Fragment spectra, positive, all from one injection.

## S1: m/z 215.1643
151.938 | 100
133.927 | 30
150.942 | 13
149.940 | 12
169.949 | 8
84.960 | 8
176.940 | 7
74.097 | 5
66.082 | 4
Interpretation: Likely inorganic or metal-containing ion. Retention 282 s.

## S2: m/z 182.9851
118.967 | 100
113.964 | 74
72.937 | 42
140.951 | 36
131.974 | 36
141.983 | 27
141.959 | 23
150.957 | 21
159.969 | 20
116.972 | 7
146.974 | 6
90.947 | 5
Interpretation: Likely inorganic or metal-containing ion. Retention 276 s.

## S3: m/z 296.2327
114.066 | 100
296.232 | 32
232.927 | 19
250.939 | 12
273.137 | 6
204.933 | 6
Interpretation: Small ions: 114.066 C4H8N3O+. Formula candidates: C16H30N3O2+ (score 0.16, explains 38%). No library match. Retention 279 s.

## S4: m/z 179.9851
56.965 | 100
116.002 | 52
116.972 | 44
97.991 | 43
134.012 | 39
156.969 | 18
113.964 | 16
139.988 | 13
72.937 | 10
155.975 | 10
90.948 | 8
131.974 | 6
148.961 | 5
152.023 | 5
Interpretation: Likely inorganic or metal-containing ion. Retention 285 s.

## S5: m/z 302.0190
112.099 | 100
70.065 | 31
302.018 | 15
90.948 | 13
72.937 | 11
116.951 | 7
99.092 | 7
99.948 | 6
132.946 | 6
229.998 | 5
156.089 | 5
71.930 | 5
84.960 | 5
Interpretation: Small ions: 99.092 C5H11N2+, 70.065 C4H8N+. Possible markers: 70.065 (proline immonium). No confident formula. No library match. Retention 279 s.

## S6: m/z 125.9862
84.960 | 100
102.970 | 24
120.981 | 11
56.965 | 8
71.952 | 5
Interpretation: Reads as calcium adduct ion (CaC3H4NO2+). Retention 279 s.

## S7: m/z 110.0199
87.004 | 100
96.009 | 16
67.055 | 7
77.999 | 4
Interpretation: Reads as magnesium adduct ion (MgC2H4N3O+). A better scan would help confirm this. Retention 277 s.

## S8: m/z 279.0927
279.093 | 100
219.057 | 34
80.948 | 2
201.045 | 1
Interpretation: Ion formula probably C18H16OP+. Retention 284 s.

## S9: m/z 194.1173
194.117 | 100 C11H16NO2+ (precursor)
135.044 | 64 C8H7O2+ loss of C3H9N
58.066 | 19 C3H8N+
71.952 | 17
111.968 | 12
130.989 | 7
129.979 | 7
112.978 | 4
107.049 | 3 C7H7O+ loss of C4H9NO
Interpretation: Ion C11H16NO2+, likely [M]+ of C11H16NO2; structure open. Retention 281 s.
Possible structures for C11H16NO2 [M]+ (probability): (4-carboxyphenyl)methyl-trimethylazanium, C[N+](C)(C)Cc1ccc(C(=O)O)cc1 48%; (3-carboxyphenyl)methyl-trimethylazanium, C[N+](C)(C)Cc1cccc(C(=O)O)c1 3%; not listed 49%

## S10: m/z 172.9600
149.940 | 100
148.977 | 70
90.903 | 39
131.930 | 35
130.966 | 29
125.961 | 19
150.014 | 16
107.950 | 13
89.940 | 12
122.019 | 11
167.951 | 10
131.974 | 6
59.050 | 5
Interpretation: Likely inorganic or metal-containing ion. Retention 280 s.

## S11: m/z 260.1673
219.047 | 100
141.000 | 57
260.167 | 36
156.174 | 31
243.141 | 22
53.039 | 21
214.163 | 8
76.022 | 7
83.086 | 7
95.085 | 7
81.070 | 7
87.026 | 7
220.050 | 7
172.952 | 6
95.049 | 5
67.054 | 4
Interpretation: Ion formula probably C13H26NO2S+. Retention 285 s.

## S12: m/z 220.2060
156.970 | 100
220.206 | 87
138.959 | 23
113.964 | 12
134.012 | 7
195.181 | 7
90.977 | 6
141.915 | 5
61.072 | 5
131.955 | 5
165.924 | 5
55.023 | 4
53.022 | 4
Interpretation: Likely inorganic or metal-containing ion. Retention 281 s.

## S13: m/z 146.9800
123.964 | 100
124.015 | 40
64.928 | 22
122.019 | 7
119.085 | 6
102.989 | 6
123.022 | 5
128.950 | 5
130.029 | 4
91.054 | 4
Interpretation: Likely inorganic or metal-containing ion. A better scan would help confirm this. Retention 284 s.

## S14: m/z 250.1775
250.177 | 100 C13H25NNaO2+ (precursor)
117.054 | 27
121.101 | 10 C9H13+
81.070 | 9 C6H9+
93.070 | 8 C7H9+
67.055 | 8 C5H7+
95.086 | 7 C7H11+
107.085 | 7 C8H11+
56.949 | 4
Interpretation: Ion C13H25NNaO2+, likely [M+Na]+ of C13H25NO2; structure open. This ion alone may not settle the call. Retention 276 s.

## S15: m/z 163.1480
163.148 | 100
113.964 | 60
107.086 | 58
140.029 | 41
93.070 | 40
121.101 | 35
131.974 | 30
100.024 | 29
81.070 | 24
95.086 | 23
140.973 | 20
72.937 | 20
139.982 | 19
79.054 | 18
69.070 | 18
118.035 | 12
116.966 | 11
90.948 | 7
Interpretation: The ion is C12H19+. Retention 280 s.

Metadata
Organism: Homo sapiens
Instrument: Q Exactive
Preparation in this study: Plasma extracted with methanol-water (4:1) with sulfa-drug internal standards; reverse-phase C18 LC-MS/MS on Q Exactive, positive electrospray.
This injection: extract: methanol-water (4:1); clinical group: sleep deprivation; material: blood plasma; sampling clock time: 11:15; time: Visit1; method: C18 positive mode Q Exactive
Project: ONR Primary - Human-Plasma
Accession: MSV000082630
